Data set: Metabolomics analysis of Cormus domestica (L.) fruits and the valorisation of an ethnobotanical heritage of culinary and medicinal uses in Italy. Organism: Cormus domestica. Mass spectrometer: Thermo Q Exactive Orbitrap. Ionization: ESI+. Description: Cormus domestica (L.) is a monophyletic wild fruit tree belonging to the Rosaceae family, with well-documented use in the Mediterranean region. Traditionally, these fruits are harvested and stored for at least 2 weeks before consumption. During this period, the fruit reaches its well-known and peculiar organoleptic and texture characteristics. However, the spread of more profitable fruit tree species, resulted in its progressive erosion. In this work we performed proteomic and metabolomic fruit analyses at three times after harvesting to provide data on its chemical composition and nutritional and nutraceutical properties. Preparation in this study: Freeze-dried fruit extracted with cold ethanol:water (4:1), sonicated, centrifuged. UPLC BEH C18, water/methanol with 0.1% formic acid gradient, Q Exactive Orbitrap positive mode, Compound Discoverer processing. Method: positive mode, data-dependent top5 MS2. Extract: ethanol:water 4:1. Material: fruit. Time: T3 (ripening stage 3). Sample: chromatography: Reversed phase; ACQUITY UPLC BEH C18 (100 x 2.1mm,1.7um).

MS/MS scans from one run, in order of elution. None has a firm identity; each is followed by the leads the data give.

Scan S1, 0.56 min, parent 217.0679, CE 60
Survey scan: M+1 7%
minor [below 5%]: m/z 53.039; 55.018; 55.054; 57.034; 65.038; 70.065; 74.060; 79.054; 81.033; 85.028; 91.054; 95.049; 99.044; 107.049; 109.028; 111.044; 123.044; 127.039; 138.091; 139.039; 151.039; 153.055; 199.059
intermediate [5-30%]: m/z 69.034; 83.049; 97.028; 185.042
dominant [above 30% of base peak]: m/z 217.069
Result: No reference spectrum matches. No confident formula. Neutral losses: CH4O to 185.042. By mass alone: 107.049 C7H7O+, 91.054 C7H7+, 81.033 C5H5O+, 79.054 C6H7+, 74.060 C3H8NO+, 70.065 C4H8N+, 65.038 C5H5+, 57.034 C3H5O+, 55.054 C4H7+, 55.018 C3H3O+, 53.039 C4H5+.

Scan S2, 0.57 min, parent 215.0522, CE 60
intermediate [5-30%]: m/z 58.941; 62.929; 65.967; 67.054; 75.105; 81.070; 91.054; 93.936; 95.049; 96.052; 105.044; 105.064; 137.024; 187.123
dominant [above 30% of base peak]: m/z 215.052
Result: Ion formula C7H12NaO6+; adduct and structure open. This ion alone may not settle the call. The spectrum may be mixed.

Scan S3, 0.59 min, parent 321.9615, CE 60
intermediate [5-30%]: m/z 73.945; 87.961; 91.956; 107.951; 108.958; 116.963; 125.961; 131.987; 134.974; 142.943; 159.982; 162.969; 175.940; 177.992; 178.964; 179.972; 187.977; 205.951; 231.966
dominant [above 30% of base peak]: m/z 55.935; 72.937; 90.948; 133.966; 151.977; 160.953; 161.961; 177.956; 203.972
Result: Reads as inorganic or metal-containing ion.

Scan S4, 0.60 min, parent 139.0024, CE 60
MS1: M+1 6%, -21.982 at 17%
minor [below 5%]: m/z 55.054; 66.034; 67.054; 79.054; 84.960; 95.060; 97.008; 97.028; 105.045; 111.023; 129.018; 139.003 [precursor]
intermediate [5-30%]: m/z 55.018 [C3H3O+ (loss of C3O3)]; 65.039; 83.049; 93.034; 93.045; 95.049; 111.008 [C5H3O3+ (loss of CO)]; 111.044; 121.029
dominant [above 30% of base peak]: m/z 68.997 [C3HO2+ (loss of C3H2O2)]; 121.040
Result: Tentative composition C6H3O4+.

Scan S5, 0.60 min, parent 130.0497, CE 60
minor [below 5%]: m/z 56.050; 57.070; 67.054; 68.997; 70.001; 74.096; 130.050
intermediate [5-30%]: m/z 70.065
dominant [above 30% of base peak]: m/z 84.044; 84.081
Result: Ion formula C5H8NO3+; adduct and structure open. Some main peaks are unassigned, so the spectrum may be mixed. The spectrum may be mixed.

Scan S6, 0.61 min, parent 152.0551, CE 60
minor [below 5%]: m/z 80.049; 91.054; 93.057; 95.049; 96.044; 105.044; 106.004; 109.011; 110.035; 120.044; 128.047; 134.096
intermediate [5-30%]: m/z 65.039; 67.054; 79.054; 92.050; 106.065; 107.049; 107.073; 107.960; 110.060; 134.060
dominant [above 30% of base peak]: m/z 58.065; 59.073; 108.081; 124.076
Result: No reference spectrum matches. No confident formula. The spectrum may be mixed.

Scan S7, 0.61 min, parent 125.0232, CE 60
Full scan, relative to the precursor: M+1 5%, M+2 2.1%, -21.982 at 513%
minor [below 5%]: m/z 50.015; 53.002; 53.039; 55.054; 60.987; 69.070; 81.033; 81.053; 81.070; 93.013; 97.065; 105.045; 107.001; 107.049
intermediate [5-30%]: m/z 51.023 [C4H3+ (loss of C2H2O3)]; 55.018 [C3H3O+ (loss of C3H2O2)]; 67.054; 68.997 [C3HO2+ (loss of C3H4O)]; 71.013 [C3H3O2+ (loss of C3H2O)]; 78.997; 79.054; 95.049; 97.008
dominant [above 30% of base peak]: m/z 69.034 [C4H5O+ (loss of C2O2)]; 79.018 [C5H3O+ (loss of CH2O2)]; 97.029 [C5H5O2+ (loss of CO)]; 111.023; 125.023 [precursor]
Result: Tentative composition C6H5O3+.
Possible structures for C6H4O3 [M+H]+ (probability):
4-oxopyran-3-carbaldehyde, O=Cc1coccc1=O, p=13%
O=C1C=CC(O)=CC1=O (in silico), p=6%
something else, p=81%

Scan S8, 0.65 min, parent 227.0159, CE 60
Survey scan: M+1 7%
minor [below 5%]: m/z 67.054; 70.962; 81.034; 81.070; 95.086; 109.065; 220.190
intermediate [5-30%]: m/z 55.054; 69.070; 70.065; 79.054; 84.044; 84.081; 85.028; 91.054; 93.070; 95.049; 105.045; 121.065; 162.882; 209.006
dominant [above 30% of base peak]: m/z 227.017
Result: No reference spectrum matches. No confident formula. Neutral losses: H2O to 209.006. By mass alone: 85.028 C4H5O2+.

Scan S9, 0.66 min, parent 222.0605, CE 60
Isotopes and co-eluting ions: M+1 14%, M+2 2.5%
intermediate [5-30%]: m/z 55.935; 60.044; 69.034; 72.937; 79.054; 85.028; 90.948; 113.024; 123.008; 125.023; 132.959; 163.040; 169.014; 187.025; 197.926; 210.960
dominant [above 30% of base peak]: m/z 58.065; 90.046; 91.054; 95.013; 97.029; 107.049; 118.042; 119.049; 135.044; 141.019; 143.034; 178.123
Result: Tentative composition C7H12NO7+. This spectrum alone may not be enough to confirm it.

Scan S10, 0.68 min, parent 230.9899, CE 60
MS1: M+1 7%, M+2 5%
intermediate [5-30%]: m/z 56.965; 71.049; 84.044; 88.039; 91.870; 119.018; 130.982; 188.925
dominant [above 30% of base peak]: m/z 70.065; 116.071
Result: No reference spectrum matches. No confident formula.

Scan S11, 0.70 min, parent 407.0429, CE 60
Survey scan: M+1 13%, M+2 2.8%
minor [below 5%]: m/z 117.040; 119.019; 135.051; 163.045
intermediate [5-30%]: m/z 145.035
dominant [above 30% of base peak]: m/z 215.016 [C6H8NaO7+]
Result: [2M+Na]+ of C6H8O7, probably Citric acid, O=C(O)CC(O)(CC(=O)O)C(=O)O. Class: Carboxylic acids and derivatives. This ion alone may not settle the call.

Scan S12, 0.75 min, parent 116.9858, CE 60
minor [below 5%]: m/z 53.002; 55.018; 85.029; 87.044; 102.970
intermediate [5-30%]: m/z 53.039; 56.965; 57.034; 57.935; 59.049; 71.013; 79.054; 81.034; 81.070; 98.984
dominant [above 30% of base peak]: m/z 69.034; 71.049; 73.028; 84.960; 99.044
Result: Reads as inorganic or metal-containing ion. This scan alone may not settle the call. The spectrum may be mixed.

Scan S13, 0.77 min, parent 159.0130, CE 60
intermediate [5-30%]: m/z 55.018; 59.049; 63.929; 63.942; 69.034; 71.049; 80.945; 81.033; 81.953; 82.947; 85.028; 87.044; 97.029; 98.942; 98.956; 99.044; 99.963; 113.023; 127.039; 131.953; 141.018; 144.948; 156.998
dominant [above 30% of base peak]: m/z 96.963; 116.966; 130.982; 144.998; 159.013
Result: Reads as inorganic or metal-containing ion. The spectrum may be mixed.

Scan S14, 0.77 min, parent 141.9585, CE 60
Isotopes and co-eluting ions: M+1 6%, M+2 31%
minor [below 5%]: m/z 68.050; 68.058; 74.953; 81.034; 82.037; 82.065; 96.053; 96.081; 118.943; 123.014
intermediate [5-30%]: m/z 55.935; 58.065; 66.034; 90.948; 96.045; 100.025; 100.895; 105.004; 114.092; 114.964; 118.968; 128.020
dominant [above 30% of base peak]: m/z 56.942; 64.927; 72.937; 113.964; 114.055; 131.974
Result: Reads as inorganic or metal-containing ion.

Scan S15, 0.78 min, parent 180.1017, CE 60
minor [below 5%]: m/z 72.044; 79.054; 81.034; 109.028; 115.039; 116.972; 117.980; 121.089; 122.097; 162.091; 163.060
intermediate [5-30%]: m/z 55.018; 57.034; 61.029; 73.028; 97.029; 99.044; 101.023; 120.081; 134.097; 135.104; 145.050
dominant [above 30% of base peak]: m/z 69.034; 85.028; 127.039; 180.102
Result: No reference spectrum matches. No confident formula. By mass alone: 134.097 C9H12N+, 120.081 C8H10N+, 99.044 C5H7O2+, 97.029 C5H5O2+, 85.028 C4H5O2+, 73.028 C3H5O2+, 69.034 C4H5O+, 61.029 C2H5O2+, 57.034 C3H5O+, 55.018 C3H3O+. The spectrum may be mixed.

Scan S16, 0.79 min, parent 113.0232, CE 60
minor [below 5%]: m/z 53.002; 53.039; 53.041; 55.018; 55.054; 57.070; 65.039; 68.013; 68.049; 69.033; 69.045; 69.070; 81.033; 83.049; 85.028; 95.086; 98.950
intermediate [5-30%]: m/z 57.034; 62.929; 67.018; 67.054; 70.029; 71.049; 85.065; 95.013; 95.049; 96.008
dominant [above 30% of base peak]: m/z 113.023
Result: C5H5O3+; most likely C5H4O3 as [M+H]+. No structure assigned. The spectrum may be mixed.

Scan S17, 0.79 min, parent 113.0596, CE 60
minor [below 5%]: m/z 68.049; 80.940; 95.086; 103.995
intermediate [5-30%]: m/z 53.002 [C3HO+ (loss of C3H8O)]; 53.039 [C4H5+ (loss of C2H4O2)]; 55.018 [C3H3O+ (loss of C3H6O)]; 55.054 [C4H7+ (loss of C2H2O2)]; 57.070 [C4H9+ (loss of C2O2)]; 65.039 [C5H5+ (loss of CH4O2)]; 68.013; 69.034 [C4H5O+ (loss of C2H4O)]; 69.045; 81.034 [C5H5O+ (loss of CH4O)]; 83.049 [C5H7O+ (loss of CH2O)]; 85.029 [C4H5O2+ (loss of C2H4)]; 98.950
dominant [above 30% of base peak]: m/z 57.034 [C3H5O+ (loss of C3H4O)]; 62.929; 67.018 [C4H3O+ (loss of C2H6O)]; 67.054 [C5H7+ (loss of CH2O2)]; 70.029; 71.049 [C4H7O+ (loss of C2H2O)]; 85.065 [C5H9O+ (loss of CO)]; 95.013; 95.049 [C6H7O+ (loss of H2O)]; 96.008; 113.060 [precursor]
Result: C6H9O2+; most likely C6H8O2 as [M+H]+. No structure assigned. The spectrum may be mixed.

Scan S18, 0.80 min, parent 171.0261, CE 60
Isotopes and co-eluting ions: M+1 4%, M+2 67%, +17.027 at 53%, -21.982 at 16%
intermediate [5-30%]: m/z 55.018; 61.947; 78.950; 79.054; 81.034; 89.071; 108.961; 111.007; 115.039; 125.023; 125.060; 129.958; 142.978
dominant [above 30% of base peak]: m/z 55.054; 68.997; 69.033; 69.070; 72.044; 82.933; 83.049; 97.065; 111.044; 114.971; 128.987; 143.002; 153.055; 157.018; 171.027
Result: Tentative composition C5H8NaO5+. Some main peaks are unassigned, so the spectrum may be mixed.

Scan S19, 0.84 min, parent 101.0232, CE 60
minor [below 5%]: m/z 53.039; 71.049
intermediate [5-30%]: m/z 57.034 [C3H5O+ (loss of CO2)]; 59.049; 64.927; 69.034; 71.013 [C3H3O2+ (loss of CH2O)]; 83.013 [C4H3O2+ (loss of H2O)]
dominant [above 30% of base peak]: m/z 55.018 [C3H3O+ (loss of CH2O2)]; 55.054; 73.028 [C3H5O2+ (loss of CO)]; 83.049; 101.023 [precursor]
Result: C4H5O3+; most likely C4H4O3 as [M+H]+. No structure assigned. The spectrum may be mixed.
